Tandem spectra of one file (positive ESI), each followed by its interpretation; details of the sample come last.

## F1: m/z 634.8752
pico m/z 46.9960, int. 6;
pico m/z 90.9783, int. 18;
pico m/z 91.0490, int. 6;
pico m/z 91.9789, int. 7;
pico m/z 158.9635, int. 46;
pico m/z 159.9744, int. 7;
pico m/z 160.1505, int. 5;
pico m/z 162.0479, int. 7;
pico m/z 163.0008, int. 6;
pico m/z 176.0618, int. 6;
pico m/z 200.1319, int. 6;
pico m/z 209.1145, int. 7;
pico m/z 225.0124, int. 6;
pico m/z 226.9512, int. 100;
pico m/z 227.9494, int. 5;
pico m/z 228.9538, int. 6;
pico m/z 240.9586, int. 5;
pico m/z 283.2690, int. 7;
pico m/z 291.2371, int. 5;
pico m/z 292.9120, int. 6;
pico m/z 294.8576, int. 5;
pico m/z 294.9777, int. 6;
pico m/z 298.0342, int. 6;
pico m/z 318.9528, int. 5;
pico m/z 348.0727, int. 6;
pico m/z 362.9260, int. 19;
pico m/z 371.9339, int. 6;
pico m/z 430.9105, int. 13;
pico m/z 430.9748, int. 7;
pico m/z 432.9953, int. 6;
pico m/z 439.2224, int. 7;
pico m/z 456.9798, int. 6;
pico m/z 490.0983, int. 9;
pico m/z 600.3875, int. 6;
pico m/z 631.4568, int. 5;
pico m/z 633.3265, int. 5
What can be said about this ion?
Reads as inorganic or metal-containing ion. A better scan would help confirm this. Estimated probability 0.78. Elutes at 13.2 min.

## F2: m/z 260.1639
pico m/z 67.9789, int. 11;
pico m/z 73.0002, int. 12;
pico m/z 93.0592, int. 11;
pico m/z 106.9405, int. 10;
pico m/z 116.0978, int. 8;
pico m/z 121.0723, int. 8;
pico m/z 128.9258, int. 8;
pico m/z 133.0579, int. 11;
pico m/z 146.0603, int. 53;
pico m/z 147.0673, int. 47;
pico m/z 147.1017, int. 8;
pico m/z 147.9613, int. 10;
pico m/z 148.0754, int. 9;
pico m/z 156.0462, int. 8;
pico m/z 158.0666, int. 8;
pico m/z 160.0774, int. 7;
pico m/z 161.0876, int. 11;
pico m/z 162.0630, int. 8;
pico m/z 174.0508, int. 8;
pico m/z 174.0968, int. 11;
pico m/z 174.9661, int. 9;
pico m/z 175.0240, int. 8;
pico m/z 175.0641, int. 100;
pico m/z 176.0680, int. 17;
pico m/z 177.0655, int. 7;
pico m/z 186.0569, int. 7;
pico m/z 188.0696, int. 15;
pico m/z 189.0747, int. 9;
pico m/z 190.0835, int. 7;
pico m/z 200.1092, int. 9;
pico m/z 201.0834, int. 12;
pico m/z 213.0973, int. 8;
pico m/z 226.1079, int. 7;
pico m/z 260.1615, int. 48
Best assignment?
Ion formula C16H22NO2+; adduct and structure open. Elutes at 13.2 min.

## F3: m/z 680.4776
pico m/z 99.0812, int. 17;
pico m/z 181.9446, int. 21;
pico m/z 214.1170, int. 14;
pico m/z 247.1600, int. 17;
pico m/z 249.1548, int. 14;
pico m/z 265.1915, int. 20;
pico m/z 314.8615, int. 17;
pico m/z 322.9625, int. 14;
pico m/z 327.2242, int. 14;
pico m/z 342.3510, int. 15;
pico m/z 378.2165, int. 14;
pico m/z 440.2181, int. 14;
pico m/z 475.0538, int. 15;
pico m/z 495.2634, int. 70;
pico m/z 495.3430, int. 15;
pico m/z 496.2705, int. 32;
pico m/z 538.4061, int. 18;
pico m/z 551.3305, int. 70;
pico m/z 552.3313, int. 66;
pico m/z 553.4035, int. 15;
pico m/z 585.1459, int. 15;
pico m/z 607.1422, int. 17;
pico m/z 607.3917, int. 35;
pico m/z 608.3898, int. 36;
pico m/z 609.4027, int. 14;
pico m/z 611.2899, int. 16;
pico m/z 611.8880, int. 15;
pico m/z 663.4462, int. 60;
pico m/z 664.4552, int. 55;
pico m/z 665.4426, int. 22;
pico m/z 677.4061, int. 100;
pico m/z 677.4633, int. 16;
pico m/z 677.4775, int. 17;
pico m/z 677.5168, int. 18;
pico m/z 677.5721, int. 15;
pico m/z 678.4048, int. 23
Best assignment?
Ion formula probably C42H67NO4P+. Elutes at 13.0 min.

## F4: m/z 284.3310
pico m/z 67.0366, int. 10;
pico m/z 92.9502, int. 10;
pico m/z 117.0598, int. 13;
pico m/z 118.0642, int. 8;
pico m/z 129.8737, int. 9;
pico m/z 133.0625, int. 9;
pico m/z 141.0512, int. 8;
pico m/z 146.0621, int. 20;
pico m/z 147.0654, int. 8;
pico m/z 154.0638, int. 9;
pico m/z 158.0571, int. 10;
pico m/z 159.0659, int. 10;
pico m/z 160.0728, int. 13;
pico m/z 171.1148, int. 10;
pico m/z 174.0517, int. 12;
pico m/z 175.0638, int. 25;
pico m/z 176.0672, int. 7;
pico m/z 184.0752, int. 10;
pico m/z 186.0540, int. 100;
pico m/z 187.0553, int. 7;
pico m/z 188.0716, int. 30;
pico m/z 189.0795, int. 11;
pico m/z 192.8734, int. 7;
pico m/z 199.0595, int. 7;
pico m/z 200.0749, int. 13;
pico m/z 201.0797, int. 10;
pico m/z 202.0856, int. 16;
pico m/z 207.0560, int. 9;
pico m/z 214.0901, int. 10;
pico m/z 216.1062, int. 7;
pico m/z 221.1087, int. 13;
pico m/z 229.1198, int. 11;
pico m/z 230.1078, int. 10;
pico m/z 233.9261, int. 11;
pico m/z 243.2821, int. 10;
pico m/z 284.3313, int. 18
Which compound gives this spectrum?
Ion formula probably C19H42N+. Some main peaks are unassigned, so the spectrum may be mixed. Elutes at 13.0 min.

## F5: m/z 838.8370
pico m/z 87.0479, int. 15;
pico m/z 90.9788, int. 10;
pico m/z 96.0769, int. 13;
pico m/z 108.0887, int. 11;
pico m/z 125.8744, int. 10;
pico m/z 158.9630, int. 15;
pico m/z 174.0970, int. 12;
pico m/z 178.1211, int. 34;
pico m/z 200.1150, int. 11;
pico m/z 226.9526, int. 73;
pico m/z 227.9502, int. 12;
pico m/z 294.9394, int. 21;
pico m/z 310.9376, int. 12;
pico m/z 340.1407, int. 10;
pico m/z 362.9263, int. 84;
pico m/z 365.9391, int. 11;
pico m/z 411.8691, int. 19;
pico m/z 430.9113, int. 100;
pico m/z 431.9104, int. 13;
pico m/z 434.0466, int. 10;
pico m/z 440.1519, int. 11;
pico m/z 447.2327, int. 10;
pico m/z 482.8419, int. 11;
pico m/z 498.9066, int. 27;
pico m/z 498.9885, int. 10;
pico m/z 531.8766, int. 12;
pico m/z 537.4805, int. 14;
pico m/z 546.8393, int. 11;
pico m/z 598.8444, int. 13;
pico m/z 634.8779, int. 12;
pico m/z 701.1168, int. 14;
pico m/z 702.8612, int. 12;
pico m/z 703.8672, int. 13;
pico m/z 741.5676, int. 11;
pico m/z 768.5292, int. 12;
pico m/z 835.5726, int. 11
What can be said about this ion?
Probably not a sample metabolite as such: salt cluster ion, C12H12O24Na13+. A better scan would help confirm this. Estimated probability 0.70. Elutes at 13.2 min.

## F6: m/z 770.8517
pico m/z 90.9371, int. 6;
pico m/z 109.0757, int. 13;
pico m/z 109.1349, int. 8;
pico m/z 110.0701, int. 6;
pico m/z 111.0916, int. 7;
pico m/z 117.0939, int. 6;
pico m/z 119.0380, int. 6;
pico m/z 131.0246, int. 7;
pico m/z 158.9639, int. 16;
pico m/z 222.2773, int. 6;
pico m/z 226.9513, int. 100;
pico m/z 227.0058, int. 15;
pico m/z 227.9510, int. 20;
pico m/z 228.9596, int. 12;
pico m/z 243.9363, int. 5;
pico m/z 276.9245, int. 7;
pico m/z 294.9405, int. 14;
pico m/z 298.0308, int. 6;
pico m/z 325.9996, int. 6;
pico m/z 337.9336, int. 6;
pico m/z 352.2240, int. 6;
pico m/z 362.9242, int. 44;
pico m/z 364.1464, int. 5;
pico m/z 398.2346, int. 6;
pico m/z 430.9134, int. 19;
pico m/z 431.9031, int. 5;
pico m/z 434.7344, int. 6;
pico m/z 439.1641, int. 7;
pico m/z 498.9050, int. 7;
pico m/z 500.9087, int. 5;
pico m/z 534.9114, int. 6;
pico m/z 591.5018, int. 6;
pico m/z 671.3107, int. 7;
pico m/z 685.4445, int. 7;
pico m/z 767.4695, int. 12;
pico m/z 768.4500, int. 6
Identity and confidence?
Small ions: 111.0916 C6H11N2+, 109.0757 C6H9N2+. Elutes at 13.2 min.

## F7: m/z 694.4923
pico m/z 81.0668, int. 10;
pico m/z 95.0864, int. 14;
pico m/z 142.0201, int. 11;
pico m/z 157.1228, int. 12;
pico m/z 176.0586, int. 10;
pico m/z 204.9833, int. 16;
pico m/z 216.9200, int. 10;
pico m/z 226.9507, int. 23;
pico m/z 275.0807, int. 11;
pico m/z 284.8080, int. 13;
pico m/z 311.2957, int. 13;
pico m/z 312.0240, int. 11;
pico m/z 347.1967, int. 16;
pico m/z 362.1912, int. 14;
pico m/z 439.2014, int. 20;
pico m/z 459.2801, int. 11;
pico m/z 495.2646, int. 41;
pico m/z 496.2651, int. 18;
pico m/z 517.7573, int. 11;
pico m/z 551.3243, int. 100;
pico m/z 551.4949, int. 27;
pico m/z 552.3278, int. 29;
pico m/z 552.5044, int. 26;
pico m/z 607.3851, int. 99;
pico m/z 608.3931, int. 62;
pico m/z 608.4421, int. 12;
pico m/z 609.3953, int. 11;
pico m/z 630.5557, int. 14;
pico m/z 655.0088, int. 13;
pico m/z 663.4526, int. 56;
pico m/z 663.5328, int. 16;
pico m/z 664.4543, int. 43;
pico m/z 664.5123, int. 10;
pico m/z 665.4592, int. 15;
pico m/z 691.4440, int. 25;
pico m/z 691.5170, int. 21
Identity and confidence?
Small ions: 157.1228 C9H17O2+, 95.0864 C7H11+. Tentative formulas, best first: C36H74NO7P2+ 0.18. Elutes at 13.1 min.

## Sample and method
Organism or sample type: Pseudomonas aeruginosa
Mass spectrometer: maXis
Preparation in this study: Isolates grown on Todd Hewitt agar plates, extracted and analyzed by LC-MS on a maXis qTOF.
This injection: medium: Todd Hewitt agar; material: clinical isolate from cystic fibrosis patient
Project: CF Strains Todd Hewitt Agar
